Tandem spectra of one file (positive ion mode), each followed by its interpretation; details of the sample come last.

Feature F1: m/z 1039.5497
++++, >50%: [423.363 [C30H47O+]]
+++, 15-50%: [145.049 [C6H9O4+]	405.352 [C30H45+]	424.367]
++, 4-15%: [127.040 [C6H7O3+]	129.054	141.018 [C6H5O4+]	147.065 [C6H11O4+]	201.166	217.195 [C16H25+]	365.322 [C27H41+]	406.356	425.372	441.374 [C30H49O2+]	567.407	568.409	581.382 [C36H53O6+]	599.395 [C36H55O7+]]
ID: [M+H]+ of C53H82O20; probably 3-Rha(1-2)Ara(1-2)GluA-22-DDMP Soyasaponenol B (NMR), CC1=C(O)C(=O)CC(OC2CC(C)(C)CC3C4=CCC5C6(C)CCC(OC7OC(C(=O)O)C(O)C(O)C7OC7OCC(O)C(O)C7OC7OC(C)C(O)C(O)C7O)C(C)(CO)C6CCC5(C)C4(C)CCC23C)O1 or a near isomer. Likely class: Organooxygen compounds. Observed at 6.2 min.
Candidates for C53H82O20 [M+H]+, with the chance of each: 3-Rha(1-2)Ara(1-2)GluA-22-DDMP Soyasaponenol B (NMR), CC1=C(O)C(=O)CC(OC2CC(C)(C)CC3C4=CCC5C6(C)CCC(OC7OC(C(=O)O)C(O)C(O)C7OC7OCC(O)C(O)C7OC7OC(C)C(O)C(O)C7O)C(C)(CO)C6CCC5(C)C4(C)CCC23C)O1, p=0.80 | other, p=0.20

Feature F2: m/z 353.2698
++++, >50%: [137.060 [C8H9O2+]]
+++, 15-50%: [95.087	261.221 [C18H29O+ (loss of C3H8O3)]]
++, 4-15%: [93.068	107.089	119.084	121.101 [C9H13+]	131.087	135.115	138.062	145.103	147.113	149.097	149.133 [C11H17+]	159.116	163.146	173.132 [C13H17+ (loss of C8H20O4)]	243.212 [C18H27+ (loss of C3H10O4)]]
ID: Likely formula C21H36O4 ([M+H]+, ion C21H37O4+). Likely class: Fatty Acyls. A better scan would help confirm this. Observed at 6.4 min.

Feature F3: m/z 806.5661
++++, >50%: [184.074 [C5H15NO4P+]]
+++, 15-50%: [146.982	551.504 [C35H67O4+]	623.505	747.497 [C43H72O8P+ (loss of C3H9N)]	806.564 [C46H81NO8P+ precursor]]
++, 4-15%: [601.524	602.523	624.506	650.445	748.496	790.561]
+, <4%: [185.077	552.512]
ID: Likely formula C46H80NO8P ([M+H]+, ion C46H81NO8P+). Likely class: Glycerophospholipids. A better scan would help confirm this. Observed at 8.1 min.

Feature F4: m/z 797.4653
++++, >50%: [423.363 [C30H47O+]	441.374 [C30H49O2+]]
+++, 15-50%: [141.019 [C6H5O4+]	163.060 [C6H11O5+]	203.180 [C15H23+]	424.367	442.377]
++, 4-15%: [145.050 [C6H9O4+]	159.028 [C6H7O5+]	177.040 [C6H9O6+]	189.163	217.193	219.174 [C15H23O+]	221.190 [C15H25O+]	233.190 [C16H25O+]	247.206 [C17H27O+]	405.354	599.395 [C36H55O7+ (loss of C6H14O7)]]
ID: Tentatively Soyasaponin III, CC1(C)CC(O)C2(C)CCC3(C)C(=CCC4C5(C)CCC(OC6OC(C(=O)O)C(O)C(O)C6OC6OC(CO)C(O)C(O)C6O)C(C)(CO)C5CCC43C)C2C1 or a related isomer (C42H68O14, [M+H]+). Observed at 5.9 min.
Candidates for C42H68O14 [M+H]+, with the chance of each: Soyasaponin III, CC1(C)CC(O)C2(C)CCC3(C)C(=CCC4C5(C)CCC(OC6OC(C(=O)O)C(O)C(O)C6OC6OC(CO)C(O)C(O)C6O)C(C)(CO)C5CCC43C)C2C1, p=0.69 | CC1(C)CC2C3=CCC4C5(C)CCC(OC6OC(C(=O)O)C(O)C(O)C6OC6OC(CO)C(O)C(O)C6O)C(C)(CO)C5CCC4(C)C3(C)CCC2(C)CC1O, p=0.07 | other, p=0.24

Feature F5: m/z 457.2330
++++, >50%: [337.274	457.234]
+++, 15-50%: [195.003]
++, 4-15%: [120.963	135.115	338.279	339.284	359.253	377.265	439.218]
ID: Ion formula C21H39NaO7P+; adduct and structure open. A better scan would help confirm this. Observed at 7.1 min.

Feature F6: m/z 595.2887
++++, >50%: [335.259 [C21H35O3+]]
+++, 15-50%: [336.261]
++, 4-15%: [98.985 [H4O4P+]	147.117 [C11H15+]	155.010 [C3H8O5P+]	173.021 [C3H10O6P+]	261.036	261.220	335.075 [C9H20O11P+]]
+, <4%: [93.070	109.101	119.084	121.102	131.085	135.118	149.133	262.220	317.249]
ID: Likely the lipid LPI 18:3 (C27H47O12P, [M+H]+). Observed at 6.3 min.

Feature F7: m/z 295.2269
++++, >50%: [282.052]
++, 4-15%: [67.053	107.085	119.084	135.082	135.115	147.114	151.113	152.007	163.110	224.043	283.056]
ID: Ion formula C18H31O3+; adduct and structure open. A better scan would help confirm this. Much of the strong signal is not assigned to this ion. Observed at 5.7 min.

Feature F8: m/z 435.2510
++++, >50%: [155.011 [C3H8O5P+]	337.275 [C21H37O3+ (loss of H3PO4)]]
+++, 15-50%: [98.985 [H4O4P+]	263.236 [C18H31O+ (loss of C3H9O6P)]	338.277]
++, 4-15%: [81.072	95.085 [C7H11+]	109.101 [C8H13+]	119.084	121.103	133.101 [C10H13+]	137.132 [C10H17+]	147.116	161.133 [C12H17+]	173.021 [C3H10O6P+]	175.150	245.227 [C18H29+ (loss of C3H11O7P)]	339.279]
ID: Tentatively the lipid LPA 18:2 (C21H39O7P, [M+H]+). Observed at 7.2 min.

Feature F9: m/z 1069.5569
++++, >50%: [423.363 [C30H47O+]]
+++, 15-50%: [145.050 [C6H9O4+]	405.351 [C30H45+]	424.366]
++, 4-15%: [127.039 [C6H7O3+]	129.055 [C6H9O3+]	141.019 [C6H5O4+]	147.065 [C6H11O4+]	203.179 [C15H23+]	217.196 [C16H25+]	365.321 [C27H41+]	406.356	425.370	441.374 [C30H49O2+]	567.405	568.407	581.387	599.396 [C36H55O7+]]
ID: [M+H]+ of C54H84O21; probably Soyasaponin bg, CC1=C(O)C(=O)CC(OC2CC(C)(C)CC3C4=CCC5C6(C)CCC(OC7OC(C(=O)O)C(O)C(O)C7OC7OC(CO)C(O)C(O)C7OC7OC(C)C(O)C(O)C7O)C(C)(CO)C6CCC5(C)C4(C)CCC23C)O1 or a near isomer. Observed at 6.1 min.
Candidates for C54H84O21 [M+H]+, with the chance of each: Soyasaponin bg, CC1=C(O)C(=O)CC(OC2CC(C)(C)CC3C4=CCC5C6(C)CCC(OC7OC(C(=O)O)C(O)C(O)C7OC7OC(CO)C(O)C(O)C7OC7OC(C)C(O)C(O)C7O)C(C)(CO)C6CCC5(C)C4(C)CCC23C)O1, p=0.72 | other, p=0.28

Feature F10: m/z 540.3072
++++, >50%: [481.233 [C23H39NaO7P+ (loss of C3H9N)]]
+++, 15-50%: [104.106 [C5H14NO+]	146.981 [C2H5NaO4P+]	482.237	540.308 [C26H48NNaO7P+ precursor]]
++, 4-15%: [335.260 [C21H35O3+]	483.239]
+, <4%: [86.097	336.264	437.205	500.316]
ID: Likely formula C26H48NO7P ([M+Na]+, ion C26H48NNaO7P+). Observed at 6.5 min.

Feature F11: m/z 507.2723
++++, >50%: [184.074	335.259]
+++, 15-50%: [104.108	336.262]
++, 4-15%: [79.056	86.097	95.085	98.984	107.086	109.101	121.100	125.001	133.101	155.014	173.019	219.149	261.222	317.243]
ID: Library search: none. No formula scored well. By mass alone: 133.101 C10H13+, 109.101 C8H13+, 107.086 C8H11+, 95.085 C7H11+, 86.097 C5H12N+. Observed at 6.6 min.

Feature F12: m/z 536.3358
++++, >50%: [184.073 [C5H15NO4P+]]
+++, 15-50%: [104.107 [C5H14NO+]	518.324 [C26H49NO7P+ (loss of H2O)]]
++, 4-15%: [125.000 [C2H6O4P+]	185.077	519.329]
+, <4%: [500.315]
ID: Likely formula C26H50NO8P ([M+H]+, ion C26H51NO8P+). Observed at 5.8 min.

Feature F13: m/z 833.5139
++++, >50%: [577.521 [C37H69O4+]]
+++, 15-50%: [573.493	578.524]
++, 4-15%: [184.073	239.238 [C16H31O+]	265.255	283.018	313.273	574.489	575.504 [C37H67O4+]	576.507	833.521]
ID: Likely formula C43H77O13P ([M+H]+, ion C43H78O13P+). Observed at 8.7 min.

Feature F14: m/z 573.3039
++++, >50%: [313.274 [C19H37O3+]]
+++, 15-50%: [314.278]
++, 4-15%: [155.010 [C3H8O5P+]	239.238 [C16H31O+]]
+, <4%: [98.985	173.022]
ID: Likely the lipid LPI 16:0 (C25H49O12P, [M+H]+). Observed at 6.7 min.

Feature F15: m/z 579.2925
++++, >50%: [155.011 [C3H8O5P+]]
+++, 15-50%: [245.228 [C18H29+]	263.237 [C18H31O+]	337.274 [C21H37O3+]]
++, 4-15%: [95.086 [C7H11+]	98.984 [H4O4P+]	109.028 [C6H5O2+]	109.104	123.119	147.118 [C11H15+]	156.014	161.131	163.149 [C12H19+]	264.241	317.065 [C16H13O7+]	338.276	577.336]
+, <4%: [175.148]
ID: Best ion formula, uncertain: C27H48O11P+. Observed at 6.6 min.

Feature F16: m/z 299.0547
++++, >50%: [282.052 [C16H10O5+•]]
+++, 15-50%: [283.054	297.078]
++, 4-15%: [181.006	224.044	225.054 [C14H9O3+ (loss of C2H2O3)]	253.054	297.035	299.055 [C16H11O6+ precursor]]
ID: Likely formula C16H10O6 ([M+H]+, ion C16H11O6+). A better scan would help confirm this. Observed at 5.7 min.
Candidates for C16H10O6 [M+H]+, with the chance of each: Irisone B, O=c1c(-c2ccccc2O)coc2cc3c(c(O)c12)OCO3, p=0.26 | other, p=0.74

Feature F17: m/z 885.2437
++++, >50%: [885.244 [C40H46NaO21+ precursor]]
++, 4-15%: [177.053 [C8H10NaO3+]	178.059	343.079 [C16H16NaO7+]	579.142 [C19H31O20+]]
+, <4%: [169.050 [C8H9O4+]	217.047 [C10H10NaO4+]	283.014 [C4H11O14+]	344.083	345.093 [C25H13O2+]	597.156	598.168	712.360]
ID: [M+Na]+ of C40H46O21; probably COc1cc(C=CC(=O)OCC2OC(COC(C)=O)(OC3OC(COC(C)=O)C(OC(C)=O)C(O)C3OC(C)=O)C(OC(=O)C=Cc3ccc(O)c(OC)c3)C2O)ccc1O or a near isomer. Likely class: Carboxylic acids and derivatives. Observed at 5.6 min.
Candidates for C40H46O21 [M+Na]+, with the chance of each: COc1cc(C=CC(=O)OCC2OC(COC(C)=O)(OC3OC(COC(C)=O)C(OC(C)=O)C(O)C3OC(C)=O)C(OC(=O)C=Cc3ccc(O)c(OC)c3)C2O)ccc1O, p=0.32 | COc1cc(C=CC(=O)OCC2OC(COC(C)=O)(OC3OC(COC(C)=O)C(O)C(OC(C)=O)C3OC(C)=O)C(OC(=O)C=Cc3ccc(O)c(OC)c3)C2O)ccc1O, p=0.13 | COc1cc(C=CC(=O)OCC2OC(COC(C)=O)(OC3OC(COC(C)=O)C(OC(C)=O)C(OC(C)=O)C3O)C(OC(=O)C=Cc3ccc(O)c(OC)c3)C2O)ccc1O, p=0.09 | COc1cc(C=CC(=O)OCC2OC(CO)(OC3OC(COC(C)=O)C(OC(C)=O)C(OC(C)=O)C3OC(C)=O)C(OC(=O)C=Cc3ccc(O)c(OC)c3)C2O)ccc1O, p=0.03 | other, p=0.43

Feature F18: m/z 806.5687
++++, >50%: [146.982 [C2H5NaO4P+]	623.503	747.494 [C41H73NaO8P+ (loss of C3H9N)]	806.567 [C44H82NNaO8P+ precursor]]
+++, 15-50%: [551.505 [C35H67O4+]	601.520	624.505	748.496]
++, 4-15%: [86.097 [C5H12N+]	164.993 [C2H7NaO5P+]	184.072	465.237 [C23H39NaO6P+]	602.521	625.509	749.507	804.553]
+, <4%: [467.258 [C25H40O6P+]	552.511]
ID: Best ion formula, uncertain: C44H82NNaO8P+. Likely class: Glycerophospholipids. Observed at 8.9 min.

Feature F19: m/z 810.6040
++++, >50%: [184.074 [C5H15NO4P+]]
++, 4-15%: [146.981	185.076	551.504 [C35H67O4+]	807.572	810.601 [C46H85NO8P+ precursor]]
+, <4%: [552.508	624.506	748.500	808.571]
ID: Likely formula C46H84NO8P ([M+H]+, ion C46H85NO8P+). A better scan would help confirm this. Observed at 9.3 min.

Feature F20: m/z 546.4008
++++, >50%: [133.085	247.206 [C17H27O+]	291.233 [C19H31O2+]	487.279]
+++, 15-50%: [89.060	121.065 [C8H9O+]	147.082	165.091 [C10H13O2+]	177.110	248.210	292.236	403.235 [C20H35O8+ (loss of C9H21N)]	488.285	529.376 [C29H53O8+ (loss of NH3)]]
++, 4-15%: [184.074 [C9H12O4+•]	209.119	221.139	227.128 [C12H19O4+]]
ID: Tentatively CCCCCCCCCc1ccc(OCCOCCOCCOCCOCCOCCOCCO)cc1 or a related isomer (C29H52O8, [M+NH4]+). Observed at 7.7 min.
Candidates for C29H52O8 [M+NH4]+, with the chance of each: CCCCCCCCCc1ccc(OCCOCCOCCOCCOCCOCCOCCO)cc1, p=0.24 | CCCCCCC(C)(C)c1ccc(OCCOCCOCCOCCOCCOCCOCCO)cc1, p=0.21 | CCCCCCCCCc1ccccc1OCCOCCOCCOCCOCCOCCOCCO, p=0.04 | other, p=0.51

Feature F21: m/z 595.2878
++++, >50%: [313.274 [C19H37O3+]	595.286 [C25H49NaO12P+ precursor]]
+++, 15-50%: [265.009 [C6H11NaO8P+]	283.020 [C6H13NaO9P+]	314.276	415.224 [C19H37NaO6P+ (loss of C6H12O6)]	433.232 [C19H39NaO7P+ (loss of C6H10O5)]]
++, 4-15%: [176.992 [C3H7NaO5P+]	195.004 [C3H9NaO6P+]	203.052	315.280	337.269	353.264	357.056 [C9H19NaO11P+]	416.222	434.238]
+, <4%: [354.271	577.278 [C25H47NaO11P+ (loss of H2O)]]
ID: Likely the lipid LPI 16:0 (C25H49O12P, [M+Na]+). Observed at 6.8 min.

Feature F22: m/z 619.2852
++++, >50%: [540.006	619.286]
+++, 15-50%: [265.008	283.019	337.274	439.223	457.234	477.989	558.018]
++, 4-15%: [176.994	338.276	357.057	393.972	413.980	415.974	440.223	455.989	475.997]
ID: Ion formula C27H49NaO12P+; adduct and structure open. Observed at 6.6 min.

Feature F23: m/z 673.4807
++++, >50%: [575.505 [C37H67O4+ (loss of H3PO4)]]
+++, 15-50%: [576.507	577.517]
++, 4-15%: [109.101 [C8H13+]	155.009	239.240	263.237 [C18H31O+]	264.246	313.277	573.484	670.450	670.945]
+, <4%: [95.086	123.118	245.224	671.459]
ID: Likely formula C37H69O8P ([M+H]+, ion C37H70O8P+). A better scan would help confirm this. Observed at 9.3 min.

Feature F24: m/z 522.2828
++++, >50%: [184.073 [C5H15NO4P+]	337.275 [C21H37O3+ (loss of C3H8NO6P)]]
+++, 15-50%: [338.279]
++, 4-15%: [98.983 [H4O4P+]	125.002	155.012	173.019	185.075	245.226	263.239	350.263]
+, <4%: [106.051	167.980	461.207]
ID: Tentatively the lipid LPS 18:2 (C24H44NO9P, [M+H]+). Observed at 6.7 min.

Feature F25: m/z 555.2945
++++, >50%: [155.011 [C3H8O5P+]]
+++, 15-50%: [98.985 [H4O4P+]	313.274 [C19H37O3+]]
++, 4-15%: [109.101 [C8H13+]	239.239	240.243	314.278	317.065 [C9H18O10P+]	401.290 [C22H41O6+ (loss of C3H7O5P)]]
+, <4%: [156.014	393.242]
ID: Likely the lipid LPI 16:0 (C25H49O12P, [M+H-H2O]+). Observed at 6.7 min.

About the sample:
Source given for the study: food metagenome
MS platform: maXis
Material: food
Extract: ethanol-water
Method: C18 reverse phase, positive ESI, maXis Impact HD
Dataset: GFOP - Food - Plate1-26;28
MassIVE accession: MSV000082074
